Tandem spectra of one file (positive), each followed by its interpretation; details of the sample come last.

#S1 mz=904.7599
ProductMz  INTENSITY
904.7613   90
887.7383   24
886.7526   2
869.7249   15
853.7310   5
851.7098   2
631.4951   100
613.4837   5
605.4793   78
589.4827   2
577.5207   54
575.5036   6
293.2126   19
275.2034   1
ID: Tentative composition C55H102NO8+. Retention time: 538 s.
Peak formulas, by exact mass: 904.7613 = C55H102NO8+ precursor | 887.7383 = C55H99O8+ | 869.7249 = C55H97O7+ | 631.4951 = C39H67O6+ | 605.4793 = C37H65O6+ | 577.5207 = C37H69O4+ | 575.5036 = C37H67O4+ | 293.2126 = C18H29O3+

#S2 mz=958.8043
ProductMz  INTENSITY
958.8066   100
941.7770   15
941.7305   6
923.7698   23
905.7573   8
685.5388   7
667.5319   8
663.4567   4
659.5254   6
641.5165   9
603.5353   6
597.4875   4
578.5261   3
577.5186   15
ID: Tentative composition C59H106NO8+. The selected precursor is its M+2 isotope peak. Retention time: 538 s.

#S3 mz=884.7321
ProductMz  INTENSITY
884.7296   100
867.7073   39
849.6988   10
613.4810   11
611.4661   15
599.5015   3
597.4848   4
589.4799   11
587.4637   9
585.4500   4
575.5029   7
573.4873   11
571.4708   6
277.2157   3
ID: C55H98NO7+; most likely C55H94O7 as [M+NH4]+. No structure assigned. Likely class: Glycerolipids. Retention time: 540 s.
Peak formulas, by exact mass: 884.7296 = C55H98NO7+ precursor | 867.7073 = C55H95O7+ | 849.6988 = C55H93O6+ | 613.4810 = C39H65O5+ | 611.4661 = C39H63O5+ | 599.5015 = C39H67O4+ | 597.4848 = C39H65O4+ | 589.4799 = C37H65O5+ | 587.4637 = C37H63O5+ | 585.4500 = C37H61O5+ | 575.5029 = C37H67O4+ | 573.4873 = C37H65O4+ | 571.4708 = C37H63O4+ | 277.2157 = C18H29O2+

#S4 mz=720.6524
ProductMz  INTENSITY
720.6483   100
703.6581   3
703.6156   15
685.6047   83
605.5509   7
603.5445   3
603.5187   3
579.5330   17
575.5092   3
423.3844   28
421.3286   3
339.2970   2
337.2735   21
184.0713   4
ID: Composition C45H86NO5+; not identified further. Retention time: 542 s.

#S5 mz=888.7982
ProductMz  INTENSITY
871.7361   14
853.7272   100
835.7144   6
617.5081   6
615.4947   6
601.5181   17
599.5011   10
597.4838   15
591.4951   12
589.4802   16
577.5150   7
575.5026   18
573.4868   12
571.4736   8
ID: Tentative composition C56H106NO6+. Retention time: 543 s.

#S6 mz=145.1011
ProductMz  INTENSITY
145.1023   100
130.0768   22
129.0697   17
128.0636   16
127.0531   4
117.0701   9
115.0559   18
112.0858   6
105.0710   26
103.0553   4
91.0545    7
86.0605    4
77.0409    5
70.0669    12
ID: Neutral losses: C2H4 to 117.0701, C3H6 to 103.0553. Small ions: 129.0697 C10H9+, 117.0701 C9H9+, 105.0710 C8H9+, 103.0553 C8H7+, 91.0545 C7H7+. No confident formula. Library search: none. Retention time: 544 s.

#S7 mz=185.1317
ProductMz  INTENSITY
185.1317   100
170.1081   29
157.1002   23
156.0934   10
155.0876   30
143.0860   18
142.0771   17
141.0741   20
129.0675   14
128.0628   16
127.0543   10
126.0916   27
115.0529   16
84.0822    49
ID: Neutral losses: C2H4 to 157.1002, C3H6 to 143.0860. Small ions: 143.0860 C11H11+, 127.0543 C10H7+. No confident formula. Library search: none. Retention time: 544 s.

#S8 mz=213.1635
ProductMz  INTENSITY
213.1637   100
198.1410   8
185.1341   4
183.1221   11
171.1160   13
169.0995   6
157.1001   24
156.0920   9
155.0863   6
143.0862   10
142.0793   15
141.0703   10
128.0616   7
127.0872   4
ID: Tentative composition C16H21+. Retention time: 545 s.
Peak formulas, by exact mass: 213.1637 = C16H21+ precursor | 185.1341 = C14H17+ | 171.1160 = C13H15+ | 157.1001 = C12H13+ | 155.0863 = C12H11+ | 143.0862 = C11H11+ | 141.0703 = C11H9+

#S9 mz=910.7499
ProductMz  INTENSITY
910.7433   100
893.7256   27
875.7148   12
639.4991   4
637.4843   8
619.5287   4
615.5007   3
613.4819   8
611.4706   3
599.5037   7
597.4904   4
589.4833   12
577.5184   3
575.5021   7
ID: C57H100NO7+; most likely C57H96O7 as [M+NH4]+. No structure assigned. Likely class: Glycerolipids. Retention time: 546 s.
Peak formulas, by exact mass: 910.7433 = C57H100NO7+ precursor | 893.7256 = C57H97O7+ | 875.7148 = C57H95O6+ | 639.4991 = C41H67O5+ | 637.4843 = C41H65O5+ | 619.5287 = C39H71O5+ | 615.5007 = C39H67O5+ | 613.4819 = C39H65O5+ | 611.4706 = C39H63O5+ | 599.5037 = C39H67O4+ | 597.4904 = C39H65O4+ | 589.4833 = C37H65O5+ | 577.5184 = C37H69O4+ | 575.5021 = C37H67O4+

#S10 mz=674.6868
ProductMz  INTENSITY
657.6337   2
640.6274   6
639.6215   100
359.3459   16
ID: Reads as inorganic or metal-containing ion. Retention time: 554 s.

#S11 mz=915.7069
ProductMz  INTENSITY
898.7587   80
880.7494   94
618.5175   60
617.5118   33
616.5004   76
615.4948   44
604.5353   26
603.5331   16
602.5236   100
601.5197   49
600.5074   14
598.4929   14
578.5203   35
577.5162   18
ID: Tentative composition C57H96NaO7+. Retention time: 558 s.

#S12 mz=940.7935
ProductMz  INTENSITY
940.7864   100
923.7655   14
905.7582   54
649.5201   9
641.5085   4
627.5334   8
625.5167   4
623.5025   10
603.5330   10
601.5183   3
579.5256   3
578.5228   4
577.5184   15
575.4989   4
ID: Neutral losses: NH3 to 923.7655, H2O + NH3 to 905.7582. No confident formula. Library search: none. Retention time: 558 s.

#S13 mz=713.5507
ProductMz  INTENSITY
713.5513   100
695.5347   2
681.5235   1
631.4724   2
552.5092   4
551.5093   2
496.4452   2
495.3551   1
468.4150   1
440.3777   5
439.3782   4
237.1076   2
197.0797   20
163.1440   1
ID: Tentative composition C48H73O4+. Retention time: 570 s.
Peak formulas, by exact mass: 713.5513 = C48H73O4+ precursor | 695.5347 = C48H71O3+ | 681.5235 = C47H69O3+ | 631.4724 = C42H63O4+ | 439.3782 = C27H51O4+ | 197.0797 = C10H13O4+

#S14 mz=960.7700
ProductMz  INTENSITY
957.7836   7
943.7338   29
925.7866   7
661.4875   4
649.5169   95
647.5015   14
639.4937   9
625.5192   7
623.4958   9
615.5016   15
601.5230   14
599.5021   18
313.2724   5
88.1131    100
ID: Tentative composition C59H103NNaO7+. This ion alone may not settle the call. Retention time: 579 s.
Peak formulas, by exact mass: 943.7338 = C59H100NaO7+ | 615.5016 = C39H67O5+ | 313.2724 = C19H37O3+ | 88.1131 = C5H14N+

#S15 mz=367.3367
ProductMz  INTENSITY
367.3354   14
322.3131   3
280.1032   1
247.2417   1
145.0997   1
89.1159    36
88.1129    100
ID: Composition C27H43+; not identified further. May be an in-source fragment. Some main peaks are unassigned, so the spectrum may be mixed. Retention time: 584 s.

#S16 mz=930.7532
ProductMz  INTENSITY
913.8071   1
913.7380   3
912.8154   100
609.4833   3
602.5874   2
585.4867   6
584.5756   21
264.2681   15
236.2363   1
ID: Composition C60H100NO6+; not identified further. Retention time: 591 s.

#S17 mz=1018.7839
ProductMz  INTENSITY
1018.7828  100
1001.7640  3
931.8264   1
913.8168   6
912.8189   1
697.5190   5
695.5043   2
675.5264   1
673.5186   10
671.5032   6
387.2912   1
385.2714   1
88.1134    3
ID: Tentative composition C67H104NO6+. Likely class: Glycerolipids. Retention time: 594 s.
Peak formulas, by exact mass: 1018.7828 = C67H104NO6+ precursor | 1001.7640 = C67H101O6+ | 697.5190 = C47H69O4+ | 695.5043 = C47H67O4+ | 673.5186 = C45H69O4+ | 671.5032 = C45H67O4+ | 387.2912 = C25H39O3+ | 385.2714 = C25H37O3+

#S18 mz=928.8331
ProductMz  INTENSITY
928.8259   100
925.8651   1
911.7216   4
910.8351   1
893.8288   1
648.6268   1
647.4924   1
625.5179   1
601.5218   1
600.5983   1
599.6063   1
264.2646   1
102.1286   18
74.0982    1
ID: Composition C59H110NO6+; not identified further. Likely class: Glycerolipids. A better scan would help confirm this. Retention time: 599 s.
Peak formulas, by exact mass: 928.8259 = C59H110NO6+ precursor | 648.6268 = C42H82NO3+ | 601.5218 = C39H69O4+

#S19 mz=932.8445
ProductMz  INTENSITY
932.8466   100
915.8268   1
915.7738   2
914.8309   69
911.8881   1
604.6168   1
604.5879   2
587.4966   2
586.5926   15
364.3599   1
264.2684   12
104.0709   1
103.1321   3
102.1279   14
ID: Neutral losses: H2O to 914.8309. Small ions: 102.1279 C6H16N+. No confident formula. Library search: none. Retention time: 608 s.

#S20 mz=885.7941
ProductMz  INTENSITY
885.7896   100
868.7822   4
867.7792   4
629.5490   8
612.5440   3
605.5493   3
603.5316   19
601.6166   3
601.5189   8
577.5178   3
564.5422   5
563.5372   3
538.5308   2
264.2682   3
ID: Tentative composition C57H105O6+. Retention time: 640 s.
Peak formulas, by exact mass: 885.7896 = C57H105O6+ precursor | 867.7792 = C57H103O5+ | 629.5490 = C41H73O4+ | 605.5493 = C39H73O4+ | 603.5316 = C39H71O4+ | 601.5189 = C39H69O4+ | 577.5178 = C37H69O4+ | 563.5372 = C37H71O3+

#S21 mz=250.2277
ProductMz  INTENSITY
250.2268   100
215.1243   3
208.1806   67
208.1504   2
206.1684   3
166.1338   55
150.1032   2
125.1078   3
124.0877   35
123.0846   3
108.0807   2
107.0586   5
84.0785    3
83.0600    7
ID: C15H28N3+; most likely C15H27N3 as [M+H]+. No structure assigned. Retention time: 647 s.
Peak formulas, by exact mass: 250.2268 = C15H28N3+ precursor | 208.1806 = C12H22N3+ | 166.1338 = C9H16N3+ | 125.1078 = C7H13N2+ | 124.0877 = C6H10N3+ | 83.0600 = C4H7N2+

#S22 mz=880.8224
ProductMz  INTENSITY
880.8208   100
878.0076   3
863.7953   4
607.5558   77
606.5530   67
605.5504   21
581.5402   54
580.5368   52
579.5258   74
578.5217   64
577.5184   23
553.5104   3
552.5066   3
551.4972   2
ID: Composition C55H108NO6+; not identified further. Likely class: Glycerolipids. The selected precursor is its M+2 isotope peak. Retention time: 647 s.

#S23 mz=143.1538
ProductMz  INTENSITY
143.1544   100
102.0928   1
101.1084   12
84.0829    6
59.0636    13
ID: C8H19N2+; most likely C8H18N2 as [M+H]+. No structure assigned. Retention time: 652 s.

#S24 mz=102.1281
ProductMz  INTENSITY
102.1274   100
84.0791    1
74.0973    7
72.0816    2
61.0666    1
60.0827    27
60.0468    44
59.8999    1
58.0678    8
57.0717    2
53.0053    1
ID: Tentative composition C6H16N+. Retention time: 655 s.

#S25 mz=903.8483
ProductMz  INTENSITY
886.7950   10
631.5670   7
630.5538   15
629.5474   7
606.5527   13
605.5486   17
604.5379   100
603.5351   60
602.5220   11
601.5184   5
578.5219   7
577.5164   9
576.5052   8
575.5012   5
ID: Tentative composition C57H111N2O5+. This ion alone may not settle the call. Retention time: 659 s.

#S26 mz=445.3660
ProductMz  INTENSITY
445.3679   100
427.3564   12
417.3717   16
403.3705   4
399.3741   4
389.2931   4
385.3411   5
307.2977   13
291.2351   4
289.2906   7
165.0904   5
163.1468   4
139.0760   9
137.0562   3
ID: Composition C29H49O3+; not identified further. A better scan would help confirm this. Retention time: 660 s.
Peak formulas, by exact mass: 445.3679 = C29H49O3+ precursor | 427.3564 = C29H47O2+ | 417.3717 = C28H49O2+ | 307.2977 = C21H39O+ | 289.2906 = C21H37+ | 165.0904 = C10H13O2+ | 139.0760 = C8H11O2+

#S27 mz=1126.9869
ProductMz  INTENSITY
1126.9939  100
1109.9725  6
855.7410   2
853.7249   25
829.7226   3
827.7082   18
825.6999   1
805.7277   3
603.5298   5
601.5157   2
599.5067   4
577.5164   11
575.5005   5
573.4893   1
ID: Tentative composition C71H132NO8+. Likely class: Glycerolipids. Retention time: 662 s.
Peak formulas, by exact mass: 1126.9939 = C71H132NO8+ precursor | 1109.9725 = C71H129O8+ | 855.7410 = C55H99O6+ | 853.7249 = C55H97O6+ | 829.7226 = C53H97O6+ | 827.7082 = C53H95O6+ | 825.6999 = C53H93O6+ | 805.7277 = C51H97O6+

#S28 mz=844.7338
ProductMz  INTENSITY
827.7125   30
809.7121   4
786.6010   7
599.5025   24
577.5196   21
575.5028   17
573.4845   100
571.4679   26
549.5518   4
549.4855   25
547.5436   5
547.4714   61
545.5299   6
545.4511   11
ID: Tentative composition C51H99NNaO6+. This ion alone may not settle the call. Retention time: 665 s.
Peak formulas, by exact mass: 827.7125 = C51H96NaO6+ | 599.5025 = C37H68NaO4+ | 573.4845 = C35H66NaO4+ | 571.4679 = C35H64NaO4+ | 545.4511 = C33H62NaO4+

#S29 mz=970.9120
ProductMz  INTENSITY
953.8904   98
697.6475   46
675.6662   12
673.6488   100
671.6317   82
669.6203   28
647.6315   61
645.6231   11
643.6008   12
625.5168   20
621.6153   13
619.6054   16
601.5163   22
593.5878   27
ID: Tentative composition C63H120NO5+. Retention time: 692 s.
Peak formulas, by exact mass: 953.8904 = C63H117O5+ | 697.6475 = C47H85O3+ | 675.6662 = C45H87O3+ | 673.6488 = C45H85O3+ | 671.6317 = C45H83O3+ | 669.6203 = C45H81O3+ | 647.6315 = C43H83O3+ | 645.6231 = C43H81O3+ | 643.6008 = C43H79O3+ | 621.6153 = C41H81O3+ | 619.6054 = C41H79O3+ | 601.5163 = C39H69O4+ | 593.5878 = C39H77O3+

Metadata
Method: QTOF positive mode
Run type: pooled QC
Title: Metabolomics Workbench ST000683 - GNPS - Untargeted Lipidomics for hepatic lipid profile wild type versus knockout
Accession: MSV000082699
